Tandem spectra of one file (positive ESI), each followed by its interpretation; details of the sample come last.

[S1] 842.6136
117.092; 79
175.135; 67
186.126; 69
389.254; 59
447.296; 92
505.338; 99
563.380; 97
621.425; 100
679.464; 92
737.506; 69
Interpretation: Formula: undetermined. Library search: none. It comes off at 10.1 min.

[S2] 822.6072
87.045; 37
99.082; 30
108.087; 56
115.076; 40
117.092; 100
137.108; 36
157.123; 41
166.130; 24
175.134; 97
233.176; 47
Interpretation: Small ions: 137.108 C8H13N2+, 87.045 C4H7O2+. Formula: undetermined. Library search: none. It comes off at 10.1 min.

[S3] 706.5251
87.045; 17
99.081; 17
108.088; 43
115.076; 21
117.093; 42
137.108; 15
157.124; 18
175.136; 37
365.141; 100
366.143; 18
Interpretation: Small ions: 117.093 C6H13O2+, 87.045 C4H7O2+. Formula: undetermined. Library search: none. It comes off at 9.3 min.

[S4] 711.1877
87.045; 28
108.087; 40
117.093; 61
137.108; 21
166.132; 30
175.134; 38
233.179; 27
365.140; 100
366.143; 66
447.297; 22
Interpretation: Small ions: 137.108 C8H13N2+, 87.045 C4H7O2+. Formula: undetermined. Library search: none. It comes off at 9.5 min.

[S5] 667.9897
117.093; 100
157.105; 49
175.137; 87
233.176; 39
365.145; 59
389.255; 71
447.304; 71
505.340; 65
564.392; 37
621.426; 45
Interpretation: Small ions: 117.093 C6H13O2+. Formula: undetermined. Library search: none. It comes off at 8.9 min.

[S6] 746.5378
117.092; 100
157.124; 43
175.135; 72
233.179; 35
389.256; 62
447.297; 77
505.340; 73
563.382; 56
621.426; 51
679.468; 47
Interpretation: Formula: undetermined. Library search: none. It comes off at 9.4 min.

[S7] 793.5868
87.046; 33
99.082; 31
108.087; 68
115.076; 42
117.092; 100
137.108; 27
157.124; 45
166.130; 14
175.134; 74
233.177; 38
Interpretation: Small ions: 137.108 C8H13N2+, 87.046 C4H7O2+. Formula: undetermined. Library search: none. It comes off at 9.9 min.

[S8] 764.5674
87.046; 48 C4H7O2+
99.082; 39 C6H11O+
108.087; 96
115.077; 55 C6H11O2+
117.093; 99 C6H13O2+
137.109; 42
157.125; 52
166.130; 19
175.135; 100 C9H19O3+
233.178; 53
Interpretation: A weak lead: PC O-36:6, C44H78NO7P, [M+H]+. This scan alone may not settle the call. It comes off at 9.6 min.

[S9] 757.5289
117.093; 4 C6H13O2+
175.135; 3
184.076; 6 C12H10NO+
389.257; 3
447.299; 4
505.341; 4
563.381; 3
621.426; 3
679.466; 2
757.529; 100 C42H75N2NaO6P+ (precursor)
Interpretation: Tentative composition C42H75N2NaO6P+. Another ion of the same compound would help confirm this. It comes off at 9.4 min.

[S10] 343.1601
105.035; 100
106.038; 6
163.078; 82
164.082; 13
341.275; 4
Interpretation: Ranked ion formulas (unconfirmed): C18H23N4OS+ (93% of fragment height). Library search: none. It comes off at 8.9 min.

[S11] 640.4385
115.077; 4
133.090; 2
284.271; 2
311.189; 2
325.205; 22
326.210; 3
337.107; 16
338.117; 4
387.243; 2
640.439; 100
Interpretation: Small ions: 115.077 C6H11O2+. Ranked ion formulas (unconfirmed): C42H58NO4+ (95% of fragment height). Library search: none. It comes off at 8.7 min.

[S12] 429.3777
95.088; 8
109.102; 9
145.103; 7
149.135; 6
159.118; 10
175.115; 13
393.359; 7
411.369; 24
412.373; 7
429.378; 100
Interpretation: Ion formula C29H49O2+; adduct and structure open. This scan alone may not settle the call. It comes off at 9.4 min.

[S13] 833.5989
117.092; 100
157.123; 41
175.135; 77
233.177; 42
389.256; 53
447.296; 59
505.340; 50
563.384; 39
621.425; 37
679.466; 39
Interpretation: Formula: undetermined. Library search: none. It comes off at 10.0 min.

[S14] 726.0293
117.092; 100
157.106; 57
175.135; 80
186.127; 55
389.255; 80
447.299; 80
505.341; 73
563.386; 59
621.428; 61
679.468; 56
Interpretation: Formula: undetermined. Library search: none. It comes off at 9.2 min.

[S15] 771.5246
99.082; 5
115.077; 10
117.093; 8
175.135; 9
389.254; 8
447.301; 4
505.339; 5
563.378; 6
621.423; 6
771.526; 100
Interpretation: Small ions: 117.093 C6H13O2+. Formula: undetermined. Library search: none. It comes off at 9.8 min.

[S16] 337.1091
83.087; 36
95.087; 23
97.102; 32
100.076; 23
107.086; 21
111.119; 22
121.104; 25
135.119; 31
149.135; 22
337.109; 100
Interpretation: Tentative composition C18H18NaO5+. This scan alone may not settle the call. It comes off at 9.2 min.

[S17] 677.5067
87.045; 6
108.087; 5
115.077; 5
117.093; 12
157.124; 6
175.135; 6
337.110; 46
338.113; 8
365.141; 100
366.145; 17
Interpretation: Tentative composition C37H70N2NaO7+. This scan alone may not settle the call. It comes off at 9.1 min.

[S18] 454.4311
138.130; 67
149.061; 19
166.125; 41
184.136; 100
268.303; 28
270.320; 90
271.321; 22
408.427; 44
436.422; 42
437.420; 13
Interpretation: Tentative composition C28H56NO3+. This scan alone may not settle the call. Some main peaks are unassigned, so the spectrum may be mixed. It comes off at 9.2 min.

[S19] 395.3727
95.087; 26 C7H11+
131.087; 33 C10H11+
133.103; 41 C10H13+
145.103; 85 C11H13+
147.120; 52
157.103; 21 C12H13+
159.119; 100 C12H15+
161.135; 26
173.135; 21 C13H17+
395.372; 74 C29H47+ (precursor)
Interpretation: Tentative composition C29H47+. This scan alone may not settle the call. It comes off at 9.3 min.
Possible structures (probability): Ikshusterol, CCC(CCC(C)C1CCC2C3C(O)C=C4CC(O)CCC4(C)C3CCC12C)C(C)C as [M+H-2H2O]+ (13%) | Stigmast-4-ene-3,6-diol, CCC(CCC(C)C1CCC2C3CC(O)C4=CC(O)CCC4(C)C3CCC12C)C(C)C as [M+H-2H2O]+ (3%) | CCC(CCC(C)C1CCC2C3C=CC4=CC=CCC4(C)C3CCC12C)C(C)C as [M+H]+ (3%) | not listed (81%)

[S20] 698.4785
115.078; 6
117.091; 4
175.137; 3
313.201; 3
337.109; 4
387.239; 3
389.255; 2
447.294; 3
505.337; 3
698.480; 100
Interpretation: Tentative composition C38H69NO8P+. This scan alone may not settle the call. It comes off at 9.2 min.

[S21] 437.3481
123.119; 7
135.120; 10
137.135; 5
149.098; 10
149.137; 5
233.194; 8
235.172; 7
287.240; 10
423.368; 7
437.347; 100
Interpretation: Small ions: 123.119 C9H15+. Formula: undetermined. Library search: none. It comes off at 8.9 min.

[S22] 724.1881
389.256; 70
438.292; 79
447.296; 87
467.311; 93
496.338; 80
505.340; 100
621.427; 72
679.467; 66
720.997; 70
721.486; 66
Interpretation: Formula: undetermined. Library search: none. It comes off at 9.5 min.

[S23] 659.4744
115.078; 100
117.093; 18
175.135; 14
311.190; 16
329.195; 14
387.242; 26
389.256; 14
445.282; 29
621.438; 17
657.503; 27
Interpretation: Tentative composition C34H68NaO10+. Another ion of the same compound would help confirm this. Some main peaks are unassigned, so the spectrum may be mixed. It comes off at 8.9 min.

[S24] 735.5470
87.046; 34 C4H7O2+
99.083; 43 C6H11O+
108.088; 100
115.077; 48 C6H11O2+
117.092; 91 C6H13O2+
137.109; 55
157.124; 49 C9H17O2+
175.135; 89
184.077; 32 C12H10NO+
233.178; 29
Interpretation: Tentative composition C42H76N2O6P+. This scan alone may not settle the call. It comes off at 9.4 min.

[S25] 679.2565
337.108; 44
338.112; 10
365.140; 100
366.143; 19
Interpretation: Ranked ion formulas (unconfirmed): C33H43O15+ (96% of fragment height). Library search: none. It comes off at 9.9 min.

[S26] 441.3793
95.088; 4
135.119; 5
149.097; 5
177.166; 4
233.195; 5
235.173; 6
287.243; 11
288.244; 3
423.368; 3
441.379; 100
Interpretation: Precursor loses H2O to 423.368. Small ions: 135.119 C10H15+. Formula: undetermined. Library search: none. It comes off at 9.0 min.

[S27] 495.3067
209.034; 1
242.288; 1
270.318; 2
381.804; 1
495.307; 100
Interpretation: Ion formula C29H45NaO3P+; adduct and structure open. Another ion of the same compound would help confirm this. It comes off at 9.3 min.

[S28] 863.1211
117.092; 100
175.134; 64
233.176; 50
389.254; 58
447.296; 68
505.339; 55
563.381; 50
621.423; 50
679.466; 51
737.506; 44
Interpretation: Formula: undetermined. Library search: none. It comes off at 10.3 min.

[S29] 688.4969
117.093; 100 C6H13O2+
175.136; 52
233.179; 33
313.201; 25 C17H29O5+
389.256; 48 C20H37O7+
447.300; 54 C23H43O8+
505.340; 42 C26H49O9+
563.386; 33 C29H55O10+
621.427; 33
679.475; 28
Interpretation: Tentative composition C37H70NO10+. Another ion of the same compound would help confirm this. It comes off at 9.0 min.

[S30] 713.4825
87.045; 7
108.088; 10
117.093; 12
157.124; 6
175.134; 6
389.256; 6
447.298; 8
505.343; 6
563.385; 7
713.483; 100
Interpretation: Small ions: 87.045 C4H7O2+. Formula: undetermined. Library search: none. It comes off at 9.4 min.

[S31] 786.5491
117.092; 4 C6H13O2+
175.135; 3 C9H19O3+
184.076; 3
389.256; 4
447.297; 4
505.340; 4
563.383; 4
621.426; 4
679.468; 3
786.549; 100 C44H78NNaO7P+ (precursor)
Interpretation: Tentative composition C44H78NNaO7P+. Another ion of the same compound would help confirm this. It comes off at 9.7 min.

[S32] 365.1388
105.035; 3 C7H5O+
163.080; 4
243.100; 11
365.139; 100 C20H22NaO5+ (precursor)
Interpretation: Tentative composition C20H22NaO5+. This scan alone may not settle the call. It comes off at 10.3 min.

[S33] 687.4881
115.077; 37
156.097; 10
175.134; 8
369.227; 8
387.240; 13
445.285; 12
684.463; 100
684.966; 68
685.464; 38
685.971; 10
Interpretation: Small ions: 115.077 C6H11O2+. Formula: undetermined. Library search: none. It comes off at 9.2 min.

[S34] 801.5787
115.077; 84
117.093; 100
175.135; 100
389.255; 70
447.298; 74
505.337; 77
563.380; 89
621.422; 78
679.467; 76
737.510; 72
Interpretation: Small ions: 115.077 C6H11O2+. Formula: undetermined. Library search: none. It comes off at 9.9 min.

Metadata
Source: Homo sapiens
MS platform: maXis
Study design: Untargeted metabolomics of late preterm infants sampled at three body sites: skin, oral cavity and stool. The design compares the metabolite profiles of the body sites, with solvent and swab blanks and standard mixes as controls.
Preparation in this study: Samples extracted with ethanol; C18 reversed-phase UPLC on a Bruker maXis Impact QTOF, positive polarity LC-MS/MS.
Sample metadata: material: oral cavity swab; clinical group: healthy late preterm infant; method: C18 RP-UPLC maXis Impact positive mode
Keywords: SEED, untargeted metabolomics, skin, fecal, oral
